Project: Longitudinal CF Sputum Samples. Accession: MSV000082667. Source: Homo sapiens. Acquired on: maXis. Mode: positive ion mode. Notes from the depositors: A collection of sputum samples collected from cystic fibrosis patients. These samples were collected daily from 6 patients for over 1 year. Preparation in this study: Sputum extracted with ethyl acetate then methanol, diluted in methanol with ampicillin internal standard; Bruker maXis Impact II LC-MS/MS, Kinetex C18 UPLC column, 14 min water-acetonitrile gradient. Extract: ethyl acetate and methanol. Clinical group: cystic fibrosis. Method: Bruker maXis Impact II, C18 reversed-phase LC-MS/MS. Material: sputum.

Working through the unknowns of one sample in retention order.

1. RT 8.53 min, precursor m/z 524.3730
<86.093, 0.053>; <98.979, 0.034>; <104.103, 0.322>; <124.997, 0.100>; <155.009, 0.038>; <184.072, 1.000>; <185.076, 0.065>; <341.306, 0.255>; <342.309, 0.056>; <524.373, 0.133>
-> The ion is C26H55NO7P+. A better scan would help confirm this.

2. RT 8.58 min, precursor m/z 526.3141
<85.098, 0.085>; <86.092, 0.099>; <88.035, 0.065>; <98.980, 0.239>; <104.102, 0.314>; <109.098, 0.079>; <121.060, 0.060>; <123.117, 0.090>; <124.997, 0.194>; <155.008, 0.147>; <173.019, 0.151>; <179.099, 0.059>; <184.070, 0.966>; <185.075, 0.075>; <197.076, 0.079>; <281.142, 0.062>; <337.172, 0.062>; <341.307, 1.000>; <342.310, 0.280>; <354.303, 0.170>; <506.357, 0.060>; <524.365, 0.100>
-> The ion is C24H49NO9P+. A better scan would help confirm this.

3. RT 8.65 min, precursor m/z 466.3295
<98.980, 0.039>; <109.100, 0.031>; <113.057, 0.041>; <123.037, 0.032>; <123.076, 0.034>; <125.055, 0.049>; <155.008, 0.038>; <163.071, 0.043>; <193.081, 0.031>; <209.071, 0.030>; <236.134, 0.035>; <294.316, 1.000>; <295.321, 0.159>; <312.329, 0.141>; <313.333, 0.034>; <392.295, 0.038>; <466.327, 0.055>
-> Tentatively the lipid LPE O-18:1 (C23H48NO6P, [M+H]+). This ion alone may not settle the call. Estimated probability 0.64.
Fragment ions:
m/z 294.316 C20H40N+
m/z 466.327 C23H49NO6P+ precursor

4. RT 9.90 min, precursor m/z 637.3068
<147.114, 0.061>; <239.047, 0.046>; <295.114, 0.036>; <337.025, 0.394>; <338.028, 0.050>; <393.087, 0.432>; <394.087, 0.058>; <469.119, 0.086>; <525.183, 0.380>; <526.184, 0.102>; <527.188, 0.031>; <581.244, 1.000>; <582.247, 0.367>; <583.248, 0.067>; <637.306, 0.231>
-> Ion formula probably C33H51O8P2+. Estimated probability 0.58.
Fragment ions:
m/z 239.047 C11H12O4P+
m/z 393.087 C15H23O8P2+
m/z 469.119 C21H27O8P2+
m/z 525.183 C25H35O8P2+
m/z 581.244 C29H43O8P2+ (C4H8 lost)
m/z 637.306 C33H51O8P2+ precursor
Ranked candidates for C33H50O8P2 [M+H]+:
0.47 CC(C)(C)c1ccc(OP2(=O)OCC3(CO2)COP(=O)(Oc2ccc(C(C)(C)C)cc2C(C)(C)C)OC3)c(C(C)(C)C)c1
0.53 not listed

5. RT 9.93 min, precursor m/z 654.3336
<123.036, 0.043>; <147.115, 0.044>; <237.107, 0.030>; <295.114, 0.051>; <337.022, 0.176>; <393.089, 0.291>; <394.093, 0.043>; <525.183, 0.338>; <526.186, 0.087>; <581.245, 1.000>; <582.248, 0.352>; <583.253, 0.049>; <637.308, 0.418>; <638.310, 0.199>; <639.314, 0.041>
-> Ion formula probably C33H54NO8P2+. The call may need more than this one scan. Estimated probability 0.59.
Fragment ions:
m/z 295.114 C22H15O+
m/z 525.183 C25H35O8P2+
m/z 581.245 C29H43O8P2+ (C4H11N lost)
m/z 637.308 C33H51O8P2+ (NH3 lost)

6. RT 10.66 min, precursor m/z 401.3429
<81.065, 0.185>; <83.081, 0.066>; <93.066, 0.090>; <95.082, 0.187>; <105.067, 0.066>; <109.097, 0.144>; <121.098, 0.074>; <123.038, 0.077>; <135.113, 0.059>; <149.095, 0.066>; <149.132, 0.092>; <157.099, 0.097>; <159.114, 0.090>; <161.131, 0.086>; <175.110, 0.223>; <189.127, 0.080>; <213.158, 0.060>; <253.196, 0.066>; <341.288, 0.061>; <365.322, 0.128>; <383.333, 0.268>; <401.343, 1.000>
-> The ion is C27H45O2+.

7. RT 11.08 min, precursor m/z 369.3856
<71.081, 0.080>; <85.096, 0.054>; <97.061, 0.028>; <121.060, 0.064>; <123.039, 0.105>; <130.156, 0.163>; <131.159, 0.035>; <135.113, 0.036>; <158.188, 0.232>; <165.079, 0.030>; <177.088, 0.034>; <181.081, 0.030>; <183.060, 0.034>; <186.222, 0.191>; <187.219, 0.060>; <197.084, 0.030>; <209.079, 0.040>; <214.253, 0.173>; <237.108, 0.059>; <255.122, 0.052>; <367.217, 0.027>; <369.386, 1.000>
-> Ion formula probably C23H49N2O+.

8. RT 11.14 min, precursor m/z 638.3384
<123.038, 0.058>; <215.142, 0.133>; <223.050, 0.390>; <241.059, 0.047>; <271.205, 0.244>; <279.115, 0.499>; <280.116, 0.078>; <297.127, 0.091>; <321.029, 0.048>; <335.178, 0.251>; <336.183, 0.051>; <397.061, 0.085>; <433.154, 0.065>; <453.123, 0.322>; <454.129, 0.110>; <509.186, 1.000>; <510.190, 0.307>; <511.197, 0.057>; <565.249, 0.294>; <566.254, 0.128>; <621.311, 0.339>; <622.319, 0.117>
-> Tentatively CC(C)(C)c1ccc(OP2OCC3(CO2)COP(=O)(Oc2ccc(C(C)(C)C)cc2C(C)(C)C)OC3)c(C(C)(C)C)c1 (C33H50O7P2, [M+NH4]+). Estimated probability 0.53.
Fragment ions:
m/z 223.050 C4H17O6P2+
m/z 271.205 C19H27O+
m/z 279.115 C15H20O3P+
m/z 321.029 C11H15O7P2+
m/z 397.061 C17H19O7P2+
m/z 433.154 C19H31O7P2+
m/z 453.123 C21H27O7P2+
m/z 509.186 C25H35O7P2+
m/z 565.249 C29H43O7P2+ (C4H11N lost)
m/z 621.311 C33H51O7P2+ (NH3 lost)
m/z 622.319 C33H52O7P2+•
Ranked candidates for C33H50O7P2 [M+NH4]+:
0.53 CC(C)(C)c1ccc(OP2OCC3(CO2)COP(=O)(Oc2ccc(C(C)(C)C)cc2C(C)(C)C)OC3)c(C(C)(C)C)c1
0.47 not listed
